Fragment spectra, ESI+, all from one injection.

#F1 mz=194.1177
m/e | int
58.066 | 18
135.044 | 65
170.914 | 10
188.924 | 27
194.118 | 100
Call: Peaks explained: 135.044 C8H7O2+, 58.066 C3H8N+. [M]+ of C11H16NO2; a weak lead is (4-carboxyphenyl)methyl-trimethylazanium, C[N+](C)(C)Cc1ccc(C(=O)O)cc1 or something close to it. Likely class: Benzene and substituted derivatives. (p = 0.52). It comes off at 1.5 min.
Possible structures for C11H16NO2 [M]+ (probability): (4-carboxyphenyl)methyl-trimethylazanium, C[N+](C)(C)Cc1ccc(C(=O)O)cc1, p=43%; (3-carboxyphenyl)methyl-trimethylazanium, C[N+](C)(C)Cc1cccc(C(=O)O)c1, p=3%; other, p=54%

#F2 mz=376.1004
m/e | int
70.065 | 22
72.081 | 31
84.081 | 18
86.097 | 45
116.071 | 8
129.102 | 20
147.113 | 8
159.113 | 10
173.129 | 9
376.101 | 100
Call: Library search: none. Formula: undetermined. Low-mass fragments fit 159.113 C7H15N2O2+, 86.097 C5H12N+, 84.081 C5H10N+, 72.081 C4H10N+, 70.065 C4H8N+. It comes off at 1.5 min.

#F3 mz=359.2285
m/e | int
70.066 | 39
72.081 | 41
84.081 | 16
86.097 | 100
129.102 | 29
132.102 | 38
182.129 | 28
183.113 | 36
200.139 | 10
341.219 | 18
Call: Peaks explained: 183.113 C9H15N2O2+, 132.102 C6H14NO2+, 129.102 C6H13N2O+, 86.097 C5H12N+, 72.081 C4H10N+, 70.066 C4H8N+. [M+H]+ of C16H30N4O5; a weak lead is Gln-Val-Leu, CC(C)CC(NC(=O)C(NC(=O)C(N)CCC(N)=O)C(C)C)C(=O)O or something close to it. (p = 0.51). It comes off at 1.6 min.
Possible structures for C16H30N4O5 [M+H]+ (probability): Gln-Val-Leu, CC(C)CC(NC(=O)C(NC(=O)C(N)CCC(N)=O)C(C)C)C(=O)O, p=17%; Gln-Val-Ile, CCC(C)C(NC(=O)C(NC(=O)C(N)CCC(N)=O)C(C)C)C(=O)O, p=10%; Gln-Leu-Val, CC(C)CC(NC(=O)C(N)CCC(N)=O)C(=O)NC(C(=O)O)C(C)C, p=5%; other, p=68%

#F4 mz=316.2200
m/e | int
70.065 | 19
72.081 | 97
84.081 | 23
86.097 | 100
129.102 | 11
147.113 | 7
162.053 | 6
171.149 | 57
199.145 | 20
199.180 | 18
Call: C15H30N3O4+; most likely C15H29N3O4 as [M+H]+. No structure assigned. (p = 0.74). It comes off at 1.6 min.
Possible structures for C15H29N3O4 [M+H]+ (probability): Ile-Ile-Ala, CCC(C)C(N)C(=O)NC(C(=O)NC(C)C(=O)O)C(C)CC, p=9%; Leu-Ile-Ala, CCC(C)C(NC(=O)C(N)CC(C)C)C(=O)NC(C)C(=O)O, p=9%; Ile-Leu-Ala, CCC(C)C(N)C(=O)NC(CC(C)C)C(=O)NC(C)C(=O)O, p=4%; other, p=78%

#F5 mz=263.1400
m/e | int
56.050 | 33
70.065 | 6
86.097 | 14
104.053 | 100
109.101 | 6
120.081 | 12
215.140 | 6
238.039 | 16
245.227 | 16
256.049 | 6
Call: Best ion formula, uncertain: C14H19N2O3+. A better scan would help confirm this. Some main peaks are unassigned, so the spectrum may be mixed. It comes off at 1.7 min.

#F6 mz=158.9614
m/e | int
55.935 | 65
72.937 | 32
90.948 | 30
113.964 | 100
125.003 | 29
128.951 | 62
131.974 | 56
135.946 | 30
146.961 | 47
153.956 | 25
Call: Likely inorganic or metal-containing ion. (p = 0.80). It comes off at 1.7 min.

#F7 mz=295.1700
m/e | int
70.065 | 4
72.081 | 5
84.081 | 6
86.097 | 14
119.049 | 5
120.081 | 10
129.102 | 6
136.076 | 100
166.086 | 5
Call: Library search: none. Formula: undetermined. Low-mass fragments fit 129.102 C6H13N2O+, 120.081 C8H10N+, 86.097 C5H12N+, 84.081 C5H10N+, 72.081 C4H10N+. It comes off at 1.8 min.

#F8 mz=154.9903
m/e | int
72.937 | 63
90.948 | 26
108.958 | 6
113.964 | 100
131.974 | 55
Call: Likely inorganic or metal-containing ion. (p = 0.80). It comes off at 1.8 min.

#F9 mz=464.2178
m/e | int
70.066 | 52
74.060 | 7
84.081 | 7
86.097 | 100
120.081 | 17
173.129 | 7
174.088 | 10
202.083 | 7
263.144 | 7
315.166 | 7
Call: Peaks explained: 315.166 C13H23N4O5+, 174.088 C6H12N3O3+, 120.081 C8H10N+, 86.097 C5H12N+, 84.081 C5H10N+, 70.066 C4H8N+. C18H34N5O7S+; most likely C18H33N5O7S as [M+H]+. No structure assigned. (p = 0.78). It comes off at 2.0 min.
Possible structures for C18H33N5O7S [M+H]+ (probability): CCC(C)C(NC(=O)C(CO)NC(=O)C(N)CC(N)=O)C(=O)NC(CCSC)C(=O)O (in silico), p=10%; CSCCC(NC(=O)C(CC(C)C)NC(=O)C(CO)NC(=O)C(N)CC(N)=O)C(=O)O (in silico), p=6%; other, p=84%

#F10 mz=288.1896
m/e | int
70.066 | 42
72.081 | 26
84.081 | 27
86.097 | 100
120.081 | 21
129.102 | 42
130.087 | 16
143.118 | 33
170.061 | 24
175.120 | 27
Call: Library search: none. Formula: undetermined. Low-mass fragments fit 86.097 C5H12N+, 84.081 C5H10N+, 72.081 C4H10N+, 70.066 C4H8N+. It comes off at 2.1 min.

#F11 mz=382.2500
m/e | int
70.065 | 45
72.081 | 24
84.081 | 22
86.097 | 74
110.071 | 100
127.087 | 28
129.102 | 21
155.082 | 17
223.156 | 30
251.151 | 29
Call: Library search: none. Formula: undetermined. Low-mass fragments fit 127.087 C6H11N2O+, 110.071 C5H8N3+, 86.097 C5H12N+, 72.081 C4H10N+, 70.065 C4H8N+. It comes off at 2.1 min.

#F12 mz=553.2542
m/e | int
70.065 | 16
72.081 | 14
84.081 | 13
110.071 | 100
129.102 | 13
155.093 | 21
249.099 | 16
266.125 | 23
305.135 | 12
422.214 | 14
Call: Fragment formulas: 422.214 C18H28N7O5+, 266.125 C11H16N5O3+, 249.099 C11H13N4O3+, 155.093 C6H11N4O+, 110.071 C5H8N3+, 70.065 C4H8N+. Best ion formula, uncertain: C23H37N8O6S+. (p = 0.83). It comes off at 2.1 min.

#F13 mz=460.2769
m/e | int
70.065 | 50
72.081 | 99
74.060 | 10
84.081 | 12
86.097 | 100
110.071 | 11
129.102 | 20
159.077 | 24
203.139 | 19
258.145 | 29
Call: C20H38N5O7+; most likely C20H37N5O7 as [M+H]+. No structure assigned. A better scan would help confirm this. (p = 0.92). It comes off at 2.1 min.

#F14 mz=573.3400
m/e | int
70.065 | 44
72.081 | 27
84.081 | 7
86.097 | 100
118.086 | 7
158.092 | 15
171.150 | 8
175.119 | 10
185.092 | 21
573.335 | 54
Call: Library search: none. Formula: undetermined. Low-mass fragments fit 171.150 C9H19N2O+, 158.092 C6H12N3O2+, 86.097 C5H12N+, 72.081 C4H10N+, 70.065 C4H8N+. It comes off at 2.1 min.

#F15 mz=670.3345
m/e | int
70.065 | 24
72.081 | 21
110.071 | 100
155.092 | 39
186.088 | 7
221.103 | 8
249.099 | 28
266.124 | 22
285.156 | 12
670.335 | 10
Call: Main product ions: 249.099 C11H13N4O3+, 155.092 C6H11N4O+, 110.071 C5H8N3+, 70.065 C4H8N+. C28H48N9O8S+; most likely C28H47N9O8S as [M+H]+. No structure assigned. Likely class: Carboxylic acids and derivatives. (p = 0.80). It comes off at 2.1 min.

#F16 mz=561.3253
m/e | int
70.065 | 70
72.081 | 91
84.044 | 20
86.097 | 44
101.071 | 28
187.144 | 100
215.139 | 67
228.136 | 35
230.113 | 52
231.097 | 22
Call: Peaks explained: 230.113 C9H16N3O4+, 215.139 C10H19N2O3+, 187.144 C9H19N2O2+, 86.097 C5H12N+, 72.081 C4H10N+, 70.065 C4H8N+. C24H45N6O9+; most likely C24H44N6O9 as [M+H]+. No structure assigned. (p = 0.71). It comes off at 2.2 min.

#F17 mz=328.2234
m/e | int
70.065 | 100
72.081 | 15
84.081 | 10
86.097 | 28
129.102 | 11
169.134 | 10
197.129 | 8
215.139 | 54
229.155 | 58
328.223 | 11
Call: Main product ions: 229.155 C11H21N2O3+, 215.139 C10H19N2O3+, 129.102 C6H13N2O+, 86.097 C5H12N+, 72.081 C4H10N+, 70.065 C4H8N+. [M+H]+ of C16H29N3O4; a weak lead is CCC(C)C(NC(=O)C1CCCN1C(=O)C(N)C(C)C)C(=O)O or something close to it. (p = 0.52). It comes off at 2.2 min.
Possible structures for C16H29N3O4 [M+H]+ (probability): Ile-Pro-Val, CCC(C)C(N)C(=O)N1CCCC1C(=O)NC(C(=O)O)C(C)C, p=28%; Leu-Pro-Val, CC(C)CC(N)C(=O)N1CCCC1C(=O)NC(C(=O)O)C(C)C, p=10%; CCC(C)C(NC(=O)C1CCCN1C(=O)C(N)C(C)C)C(=O)O, p=3%; other, p=59%

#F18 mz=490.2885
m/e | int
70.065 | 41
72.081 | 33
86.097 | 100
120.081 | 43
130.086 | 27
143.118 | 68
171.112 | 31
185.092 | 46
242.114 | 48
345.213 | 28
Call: Assigned ions: 143.118 C7H15N2O+, 86.097 C5H12N+. C21H40N5O8+; most likely C21H39N5O8 as [M+H]+. No structure assigned. (p = 0.89). It comes off at 2.2 min.

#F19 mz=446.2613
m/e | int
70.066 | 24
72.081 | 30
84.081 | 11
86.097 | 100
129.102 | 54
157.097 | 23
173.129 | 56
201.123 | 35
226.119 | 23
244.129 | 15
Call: C19H36N5O7+; most likely C19H35N5O7 as [M+H]+. No structure assigned. (p = 0.72). It comes off at 2.3 min.

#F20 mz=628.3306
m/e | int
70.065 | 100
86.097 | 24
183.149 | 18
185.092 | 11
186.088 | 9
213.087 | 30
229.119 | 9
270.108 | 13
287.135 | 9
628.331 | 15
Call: Assigned ions: 270.108 C11H16N3O5+, 213.087 C9H13N2O4+, 185.092 C8H13N2O3+, 183.149 C10H19N2O+, 86.097 C5H12N+, 70.065 C4H8N+. C27H46N7O10+; most likely C27H45N7O10 as [M+H]+. No structure assigned. (p = 0.81). It comes off at 2.3 min.

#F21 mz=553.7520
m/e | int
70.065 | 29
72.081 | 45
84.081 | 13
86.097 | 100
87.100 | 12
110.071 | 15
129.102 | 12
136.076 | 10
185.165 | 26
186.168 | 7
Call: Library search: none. Formula: undetermined. Low-mass fragments fit 110.071 C5H8N3+, 86.097 C5H12N+, 84.081 C5H10N+, 72.081 C4H10N+, 70.065 C4H8N+. It comes off at 2.4 min.

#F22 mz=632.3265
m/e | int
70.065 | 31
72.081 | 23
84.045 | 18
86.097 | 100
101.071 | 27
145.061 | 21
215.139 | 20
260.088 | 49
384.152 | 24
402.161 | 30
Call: Fragments: 402.161 C15H24N5O8+, 260.088 C9H14N3O6+, 101.071 C4H9N2O+, 86.097 C5H12N+, 72.081 C4H10N+, 70.065 C4H8N+. C26H46N7O11+; most likely C26H45N7O11 as [M+H]+. No structure assigned. (p = 0.74). It comes off at 2.4 min.

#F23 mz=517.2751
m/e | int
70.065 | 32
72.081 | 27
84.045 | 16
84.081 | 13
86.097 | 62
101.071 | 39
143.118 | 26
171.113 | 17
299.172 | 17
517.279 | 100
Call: Best ion formula, uncertain: C25H37N6O6+. The call may need more than this one scan. (p = 0.52). It comes off at 2.4 min.

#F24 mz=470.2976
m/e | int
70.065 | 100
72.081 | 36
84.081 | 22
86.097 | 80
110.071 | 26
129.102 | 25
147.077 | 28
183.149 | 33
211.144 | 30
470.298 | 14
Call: Best ion formula, uncertain: C22H40N5O6+. Another ion of the same compound would help confirm this. (p = 0.75). It comes off at 2.5 min.

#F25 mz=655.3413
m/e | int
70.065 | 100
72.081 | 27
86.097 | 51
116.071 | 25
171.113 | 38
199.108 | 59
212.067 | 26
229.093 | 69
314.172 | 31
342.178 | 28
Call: Fragments: 229.093 C8H13N4O4+, 199.108 C9H15N2O3+, 70.065 C4H8N+. C28H47N8O10+; most likely C28H46N8O10 as [M+H]+. No structure assigned. Likely class: Polypeptides. (p = 0.73). It comes off at 2.5 min.

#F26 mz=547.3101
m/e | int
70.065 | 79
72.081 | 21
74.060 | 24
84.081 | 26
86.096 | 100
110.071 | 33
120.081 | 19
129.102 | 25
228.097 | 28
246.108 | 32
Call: Best ion formula, uncertain: C28H43N4O7+. The call may need more than this one scan. (p = 0.65). It comes off at 2.5 min.

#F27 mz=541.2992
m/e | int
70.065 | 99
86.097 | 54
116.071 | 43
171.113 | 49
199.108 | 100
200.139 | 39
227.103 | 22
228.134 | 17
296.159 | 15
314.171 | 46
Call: Main product ions: 199.108 C9H15N2O3+, 171.113 C8H15N2O2+, 86.097 C5H12N+, 70.065 C4H8N+. C24H41N6O8+; most likely C24H40N6O8 as [M+H]+. No structure assigned. (p = 0.80). It comes off at 2.6 min.

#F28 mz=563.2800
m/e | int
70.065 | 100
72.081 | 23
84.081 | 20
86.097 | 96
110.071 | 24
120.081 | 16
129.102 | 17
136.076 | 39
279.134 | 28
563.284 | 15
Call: Fragments: 136.076 C8H10NO+, 110.071 C5H8N3+, 86.097 C5H12N+, 70.065 C4H8N+. Best ion formula, uncertain: C24H40N6NaO8+. (p = 0.65). It comes off at 2.6 min.

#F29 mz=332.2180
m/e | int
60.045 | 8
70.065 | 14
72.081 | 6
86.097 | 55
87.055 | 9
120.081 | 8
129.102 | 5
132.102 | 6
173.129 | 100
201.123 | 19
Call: Fragments: 201.123 C9H17N2O3+, 173.129 C8H17N2O2+, 86.097 C5H12N+. [M+H]+ of C15H29N3O5; a weak lead is Ser-Ile-Leu, CCC(C)C(NC(=O)C(N)CO)C(=O)NC(CC(C)C)C(=O)O or something close to it. Likely class: Carboxylic acids and derivatives. (p = 0.51). It comes off at 2.7 min.
Possible structures for C15H29N3O5 [M+H]+ (probability): Ser-Ile-Ile, CCC(C)C(NC(=O)C(NC(=O)C(N)CO)C(C)CC)C(=O)O, p=16%; Ser-Ile-Leu, CCC(C)C(NC(=O)C(N)CO)C(=O)NC(CC(C)C)C(=O)O, p=10%; Ser-Leu-Leu, CC(C)CC(NC(=O)C(CC(C)C)NC(=O)C(N)CO)C(=O)O, p=4%; Ser-Leu-Ile, CCC(C)C(NC(=O)C(CC(C)C)NC(=O)C(N)CO)C(=O)O, p=4%; other, p=66%

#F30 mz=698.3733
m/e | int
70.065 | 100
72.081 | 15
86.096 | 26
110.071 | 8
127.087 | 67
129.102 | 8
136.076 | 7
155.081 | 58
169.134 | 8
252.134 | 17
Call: Assigned ions: 252.134 C12H18N3O3+, 155.081 C7H11N2O2+, 127.087 C6H11N2O+, 86.096 C5H12N+, 72.081 C4H10N+, 70.065 C4H8N+. C31H52N7O11+; most likely C31H51N7O11 as [M+H]+. No structure assigned. Likely class: Polypeptides. (p = 0.90). It comes off at 2.7 min.
Possible structures for C31H51N7O11 [M+H]+ (probability): CCC(C)C(NC(=O)C(CCC(=O)O)NC(=O)C(CO)NC(=O)C(NC(=O)C1CCCN1C(=O)C1CCCN1C(=O)CN)C(C)C)C(=O)O (in silico), p=7%; CC(C)CC(NC(=O)C(CCC(=O)O)NC(=O)C(CO)NC(=O)C(NC(=O)C1CCCN1C(=O)C1CCCN1C(=O)CN)C(C)C)C(=O)O (in silico), p=6%; other, p=87%

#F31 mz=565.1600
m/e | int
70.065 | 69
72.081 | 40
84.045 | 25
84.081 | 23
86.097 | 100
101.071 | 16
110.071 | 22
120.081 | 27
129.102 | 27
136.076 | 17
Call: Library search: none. Candidate ion formulas, none certain: C32H25N2O8+, score 0.14. Low-mass fragments fit 129.102 C6H13N2O+, 120.081 C8H10N+, 86.097 C5H12N+, 72.081 C4H10N+, 70.065 C4H8N+. It comes off at 2.8 min.

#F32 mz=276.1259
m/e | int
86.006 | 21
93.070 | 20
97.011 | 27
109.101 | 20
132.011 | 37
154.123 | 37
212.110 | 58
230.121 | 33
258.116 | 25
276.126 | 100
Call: [M+H]+ of C12H21NO4S; best candidate, uncertain: 2-(7-carboxyheptyl)-1,3-thiazolidine-4-carboxylic acid, O=C(O)CCCCCCCC1NC(C(=O)O)CS1. Likely class: Carboxylic acids and derivatives. (p = 0.68). It comes off at 2.8 min.
Possible structures for C12H21NO4S [M+H]+ (probability): 2-(7-carboxyheptyl)-1,3-thiazolidine-4-carboxylic acid, O=C(O)CCCCCCCC1NC(C(=O)O)CS1, p=68%; other, p=32%

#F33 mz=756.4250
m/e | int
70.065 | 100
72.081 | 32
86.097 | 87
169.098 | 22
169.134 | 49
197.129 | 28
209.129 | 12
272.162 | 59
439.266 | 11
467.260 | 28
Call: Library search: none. Candidate ion formulas, none certain: C35H63N3NaO13+, score 0.60. The first would be C35H63N3O13 as [M+Na]+. If C35H63N3NaO13+: assigned ions: 169.134 C9H17N2O+, 86.097 C5H12N+, 72.081 C4H10N+, 70.065 C4H8N+. It comes off at 2.8 min.

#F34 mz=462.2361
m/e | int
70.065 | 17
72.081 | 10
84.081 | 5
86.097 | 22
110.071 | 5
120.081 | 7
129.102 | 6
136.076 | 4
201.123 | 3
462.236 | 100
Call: C25H33N3NaO4+; most likely C25H33N3O4 as [M+Na]+. No structure assigned. Another ion of the same compound would help confirm this. (p = 0.87). It comes off at 2.8 min.

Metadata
Sample origin: Mus musculus
MS platform: Q Exactive
Sample: method: reverse phase C18, positive ESI, Q Exactive; material: ileum; extract: methanol-water (1:1)
Project: ABX 3D Mouse Plates 1-16
Tags: 3DMouse
